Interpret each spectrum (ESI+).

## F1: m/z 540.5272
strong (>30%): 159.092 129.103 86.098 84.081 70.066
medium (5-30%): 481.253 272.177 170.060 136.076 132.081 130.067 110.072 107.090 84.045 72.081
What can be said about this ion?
Low-mass fragments fit 159.092 C10H11N2+, 136.076 C8H10NO+, 132.081 C9H10N+, 129.103 C6H13N2O+, 84.081 C5H10N+, 84.045 C4H6NO+, 72.081 C4H10N+, 70.066 C4H8N+. RT 3.6 min. Energy setting: 40.

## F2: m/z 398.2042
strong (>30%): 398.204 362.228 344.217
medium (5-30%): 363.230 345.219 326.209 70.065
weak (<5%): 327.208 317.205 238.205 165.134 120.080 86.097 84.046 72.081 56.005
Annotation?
Losses from the precursor: HCl to 362.228. Low-mass fragments fit 86.097 C5H12N+, 72.081 C4H10N+, 70.065 C4H8N+. RT 3.5 min. Energy setting: 40.

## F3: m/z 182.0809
strong (>30%): 113.964 105.034 [C7H5O+ (C2H7NO2 lost)]
medium (5-30%): 165.054 [C9H9O3+ (NH3 lost)] 141.958 137.045 136.075 [C8H10NO+ (CH2O2 lost)] 123.044 [C7H7O2+ (C2H5NO lost)] 119.050 [C8H7O+ (CH5NO2 lost)] 117.990 100.024 97.969 95.049 [C6H7O+ (C3H5NO2 lost)] 82.014 77.039 [C6H5+] 72.938 56.943
weak (<5%): 182.083 [C9H12NO3+ precursor] 159.970 147.045 140.055 136.001 131.975 117.040 99.981 91.055 [C7H7+ (C2H5NO3 lost)] 58.999 58.954 53.039
Identity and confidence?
Ion C9H12NO3+, likely [M+H]+ of C9H11NO3; structure open. RT 3.8 min. Energy setting: 40.

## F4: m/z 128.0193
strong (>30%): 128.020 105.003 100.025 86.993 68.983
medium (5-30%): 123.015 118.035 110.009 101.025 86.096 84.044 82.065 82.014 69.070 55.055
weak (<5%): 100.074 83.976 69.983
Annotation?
Probably not a sample metabolite as such: magnesium adduct ion, MgC3H6NO3+. RT 3.9 min. Energy setting: 40.

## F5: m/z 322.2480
strong (>30%): 322.248 [C18H32N3O2+ precursor] 209.164 [C12H21N2O+] 114.091 [C6H12NO+]
medium (5-30%): 226.191 113.107 [C6H13N2+] 96.081 [C6H10N+] 69.070 [C5H9+]
weak (<5%): 303.040 227.193 210.168 208.180 115.095 97.084 97.065 79.054 [C6H7+] 55.055 55.018
Identity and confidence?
Tentative composition C18H32N3O2+. RT 3.5 min. Energy setting: 40.

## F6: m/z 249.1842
strong (>30%): 161.096 [C11H13O+ (C5H12O lost)]
medium (5-30%): 232.169 225.942 176.120 [C12H16O+•] 162.099 160.126 150.068 [C9H10O2+•] 133.065 [C9H9O+] 118.079 [C9H10+•] 117.070 [C9H9+]
weak (<5%): 161.123 91.055 [C7H7+] 68.982
What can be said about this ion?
Ion C16H25O2+, likely [M+H]+ of C16H24O2; structure open. RT 3.5 min. Energy setting: 40.

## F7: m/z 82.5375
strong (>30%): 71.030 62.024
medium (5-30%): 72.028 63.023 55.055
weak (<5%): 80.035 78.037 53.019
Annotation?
No confident match or formula. RT 3.8 min. Energy setting: 40.

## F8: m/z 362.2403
strong (>30%): 362.240 [C18H33N3NaO3+ precursor]
weak (<5%): 359.119 70.065 [C4H8N+]
Annotation?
Likely O=C1CCCCCNC(=O)CCCCCNC(=O)CCCCCN1 (C18H33N3O3, [M+Na]+). Class: Lactams. This ion alone may not settle the call. RT 3.9 min. Energy setting: 40.

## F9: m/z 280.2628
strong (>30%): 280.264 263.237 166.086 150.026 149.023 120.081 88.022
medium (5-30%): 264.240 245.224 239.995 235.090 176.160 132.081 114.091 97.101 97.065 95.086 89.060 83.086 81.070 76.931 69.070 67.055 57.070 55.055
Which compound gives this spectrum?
The ion is C18H34NO+. A better scan would help confirm this. RT 3.8 min. Energy setting: 40.

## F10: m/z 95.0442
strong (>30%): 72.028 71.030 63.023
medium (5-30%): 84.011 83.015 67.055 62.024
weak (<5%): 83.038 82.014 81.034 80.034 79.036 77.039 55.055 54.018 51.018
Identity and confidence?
Not annotated. The spectrum may be mixed. RT 3.9 min. Energy setting: 40.

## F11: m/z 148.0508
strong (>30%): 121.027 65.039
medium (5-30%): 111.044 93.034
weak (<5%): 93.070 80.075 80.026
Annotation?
Candidate ion formulas, none certain: C7H6N3O+, score 0.66. If C7H6N3O+: fragment formulas: 93.034 C6H5O+, 65.039 C5H5+. RT 3.5 min. Energy setting: 40.

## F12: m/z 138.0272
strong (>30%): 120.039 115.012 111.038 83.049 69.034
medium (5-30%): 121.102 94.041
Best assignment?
Low-mass fragments fit 83.049 C5H7O+, 69.034 C4H5O+. The spectrum may be mixed. RT 3.8 min. Energy setting: 40.

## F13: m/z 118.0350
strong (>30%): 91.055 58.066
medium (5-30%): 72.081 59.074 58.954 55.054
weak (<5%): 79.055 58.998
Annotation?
No confident match or formula. The spectrum may be mixed. RT 3.7 min. Energy setting: 40.

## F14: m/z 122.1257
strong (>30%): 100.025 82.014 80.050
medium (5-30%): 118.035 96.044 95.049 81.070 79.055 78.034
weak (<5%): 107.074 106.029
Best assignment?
No confident match or formula. RT 3.6 min. Energy setting: 40.

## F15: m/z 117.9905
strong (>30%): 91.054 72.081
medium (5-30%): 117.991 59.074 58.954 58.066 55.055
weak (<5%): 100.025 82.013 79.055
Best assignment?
No confident match or formula. The spectrum may be mixed. RT 3.9 min. Energy setting: 40.

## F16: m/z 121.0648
strong (>30%): 121.065 [C8H9O+ precursor] 107.072 105.069 104.057 95.050 [C6H7O+ (C2H2 lost)] 93.070 [C7H9+ (CO lost)] 91.055 [C7H7+ (CH2O lost)] 80.933 65.039 [C5H5+ (C3H4O lost)]
Best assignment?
The ion is C8H9O+. The spectrum may be mixed. RT 3.7 min. Energy setting: 40.

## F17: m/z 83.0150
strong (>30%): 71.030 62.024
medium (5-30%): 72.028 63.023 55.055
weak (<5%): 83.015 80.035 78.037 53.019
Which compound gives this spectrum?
No confident match or formula. The spectrum may be mixed. RT 3.9 min. Energy setting: 40.

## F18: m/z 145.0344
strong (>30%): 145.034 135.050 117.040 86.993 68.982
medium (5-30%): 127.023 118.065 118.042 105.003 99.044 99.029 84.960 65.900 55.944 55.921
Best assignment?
Probably not a sample metabolite as such: magnesium adduct ion, MgC4H9O4+. The spectrum may be mixed. RT 3.7 min. Energy setting: 40.

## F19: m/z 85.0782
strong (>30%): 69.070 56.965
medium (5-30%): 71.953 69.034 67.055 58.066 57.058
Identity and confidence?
Low-mass fragments fit 58.066 C3H8N+. The spectrum may be mixed. RT 3.8 min. Energy setting: 40.

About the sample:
Source: Homo sapiens
Mass spectrometer: Thermo Orbitrap Exploris 120
Method: positive ion mode, C18
Material: whole blood
Sample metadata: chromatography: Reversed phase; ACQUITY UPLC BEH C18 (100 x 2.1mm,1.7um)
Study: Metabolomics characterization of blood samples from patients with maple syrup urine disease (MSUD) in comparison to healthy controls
